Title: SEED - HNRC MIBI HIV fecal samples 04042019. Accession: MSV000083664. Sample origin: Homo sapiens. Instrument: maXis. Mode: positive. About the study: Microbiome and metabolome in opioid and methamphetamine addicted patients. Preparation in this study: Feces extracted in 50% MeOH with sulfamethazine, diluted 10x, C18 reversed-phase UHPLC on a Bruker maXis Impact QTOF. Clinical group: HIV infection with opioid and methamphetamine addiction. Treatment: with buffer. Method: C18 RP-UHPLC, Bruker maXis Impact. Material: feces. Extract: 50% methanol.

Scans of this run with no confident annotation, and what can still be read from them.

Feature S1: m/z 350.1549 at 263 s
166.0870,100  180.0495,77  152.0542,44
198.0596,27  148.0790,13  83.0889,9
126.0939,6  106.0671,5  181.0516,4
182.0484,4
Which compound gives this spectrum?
Tentative formulas, best first: C17H24N3O3S+, score 0.44. Fragments with one fitting formula: 106.0671 C7H8N+.

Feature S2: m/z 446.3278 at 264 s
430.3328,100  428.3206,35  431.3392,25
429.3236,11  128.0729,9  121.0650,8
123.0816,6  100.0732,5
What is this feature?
Ion formula C27H44NO4+; adduct and structure open.

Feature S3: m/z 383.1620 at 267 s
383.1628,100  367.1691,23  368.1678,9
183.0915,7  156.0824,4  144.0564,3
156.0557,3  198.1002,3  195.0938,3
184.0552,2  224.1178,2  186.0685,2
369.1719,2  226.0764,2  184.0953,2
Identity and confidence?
Ion formula C22H19N6O+; adduct and structure open. This scan alone may not settle the call.

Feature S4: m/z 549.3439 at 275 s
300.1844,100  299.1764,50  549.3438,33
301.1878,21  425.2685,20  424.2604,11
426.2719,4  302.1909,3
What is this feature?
C32H45N4O4+; most likely C32H44N4O4 as [M+H]+. No structure assigned. Likely class: Tetrapyrroles and derivatives. This scan alone may not settle the call. Confidence 0.89.

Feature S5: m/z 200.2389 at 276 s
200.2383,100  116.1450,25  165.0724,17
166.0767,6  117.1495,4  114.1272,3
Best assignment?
Ion formula C13H30N+; adduct and structure open. This scan alone may not settle the call.

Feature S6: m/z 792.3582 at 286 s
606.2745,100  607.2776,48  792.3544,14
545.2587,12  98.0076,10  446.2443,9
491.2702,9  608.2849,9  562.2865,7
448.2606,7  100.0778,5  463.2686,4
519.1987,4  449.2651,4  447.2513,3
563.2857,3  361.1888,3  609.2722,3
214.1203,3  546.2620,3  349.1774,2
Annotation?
Tentatively CN(Cc1csc(C(C)(C)O)n1)C(=O)NC(CCN1CCOCC1)C(=O)NC(CCC(Cc1ccccc1)NC(=O)OCc1cncs1)Cc1ccccc1 (C40H53N7O6S2, [M+H]+). Confidence 0.60.
Structure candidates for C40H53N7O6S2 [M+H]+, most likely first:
  0.60 CN(Cc1csc(C(C)(C)O)n1)C(=O)NC(CCN1CCOCC1)C(=O)NC(CCC(Cc1ccccc1)NC(=O)OCc1cncs1)Cc1ccccc1
  0.04 CC(CO)c1nc(CN(C)C(=O)NC(CCN2CCOCC2)C(=O)NC(CCC(Cc2ccccc2)NC(=O)OCc2cncs2)Cc2ccccc2)cs1 (in silico)
  0.36 not listed

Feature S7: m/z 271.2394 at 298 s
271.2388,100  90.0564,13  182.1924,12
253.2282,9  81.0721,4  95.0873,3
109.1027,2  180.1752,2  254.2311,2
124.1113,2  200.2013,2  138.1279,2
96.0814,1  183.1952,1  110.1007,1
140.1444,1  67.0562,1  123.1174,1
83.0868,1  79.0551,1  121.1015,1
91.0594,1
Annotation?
Tentative composition C15H31N2O2+. Confidence 0.69.

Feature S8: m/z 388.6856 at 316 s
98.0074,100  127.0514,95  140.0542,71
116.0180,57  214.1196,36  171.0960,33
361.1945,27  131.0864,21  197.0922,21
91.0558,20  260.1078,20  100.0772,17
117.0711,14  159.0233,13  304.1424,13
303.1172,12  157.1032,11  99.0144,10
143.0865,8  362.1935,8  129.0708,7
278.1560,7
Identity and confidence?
Fragments with one fitting formula: 157.1032 C12H13+, 143.0865 C11H11+, 131.0864 C10H11+, 129.0708 C10H9+, 117.0711 C9H9+, 100.0772 C5H10NO+, 91.0558 C7H7+. Possible markers: 91.0558 (benzyl or tropylium).

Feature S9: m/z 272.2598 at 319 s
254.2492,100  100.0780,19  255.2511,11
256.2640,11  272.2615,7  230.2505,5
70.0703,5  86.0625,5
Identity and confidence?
C16H34NO2+; most likely C16H33NO2 as [M+H]+. No structure assigned. Confidence 0.80.
Structure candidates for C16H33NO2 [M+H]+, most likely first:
  0.11 CCCCCCCCCCCCN1CCOC(O)C1 (in silico)
  0.89 not listed

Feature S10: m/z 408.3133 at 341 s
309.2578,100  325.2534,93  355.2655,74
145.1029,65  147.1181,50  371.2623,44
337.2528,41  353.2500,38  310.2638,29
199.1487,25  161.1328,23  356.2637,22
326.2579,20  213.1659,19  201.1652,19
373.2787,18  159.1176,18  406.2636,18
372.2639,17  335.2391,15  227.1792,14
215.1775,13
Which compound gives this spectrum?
Ion formula C24H42NO4+; adduct and structure open. Likely class: Steroids and steroid derivatives. Confidence 1.00.

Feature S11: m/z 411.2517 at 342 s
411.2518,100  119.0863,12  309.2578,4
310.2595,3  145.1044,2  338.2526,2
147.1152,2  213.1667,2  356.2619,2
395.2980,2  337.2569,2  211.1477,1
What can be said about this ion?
Tentative composition C24H36NaO4+. Confidence 0.50.

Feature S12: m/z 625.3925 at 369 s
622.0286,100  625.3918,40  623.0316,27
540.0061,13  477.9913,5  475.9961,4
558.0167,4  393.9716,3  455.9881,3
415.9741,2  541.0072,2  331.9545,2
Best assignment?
Tentative composition C32H58NaO10+. Another ion of the same compound would help confirm this. Some main peaks are unassigned, so the spectrum may be mixed.

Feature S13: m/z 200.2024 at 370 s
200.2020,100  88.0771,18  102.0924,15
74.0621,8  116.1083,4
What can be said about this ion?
Peaks explained: 102.0924 C5H12NO+, 88.0771 C4H10NO+. [M+H]+ of C12H25NO; probably Dodecanamide, CCCCCCCCCCCC(N)=O or a near isomer. Likely class: Fatty Acyls. Confidence 0.81.
Structure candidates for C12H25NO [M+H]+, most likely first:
  0.81 Dodecanamide, CCCCCCCCCCCC(N)=O
  0.19 not listed

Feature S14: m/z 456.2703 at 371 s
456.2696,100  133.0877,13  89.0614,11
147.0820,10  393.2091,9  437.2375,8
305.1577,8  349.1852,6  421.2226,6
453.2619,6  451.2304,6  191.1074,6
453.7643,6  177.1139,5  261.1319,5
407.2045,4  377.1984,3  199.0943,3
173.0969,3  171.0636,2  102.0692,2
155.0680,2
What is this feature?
Fragments with one fitting formula: 133.0877 C6H13O3+, 89.0614 C4H9O2+. Possible markers: 133.0877 (polyethylene glycol unit), 89.0614 (polyethylene glycol unit).

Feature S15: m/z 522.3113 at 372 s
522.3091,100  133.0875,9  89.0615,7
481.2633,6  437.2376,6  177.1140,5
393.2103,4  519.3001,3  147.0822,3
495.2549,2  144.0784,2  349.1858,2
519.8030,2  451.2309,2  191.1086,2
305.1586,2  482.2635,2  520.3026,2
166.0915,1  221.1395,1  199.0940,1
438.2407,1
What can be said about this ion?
Fragments with one fitting formula: 133.0875 C6H13O3+, 89.0615 C4H9O2+. Possible markers: 133.0875 (polyethylene glycol unit), 89.0615 (polyethylene glycol unit).
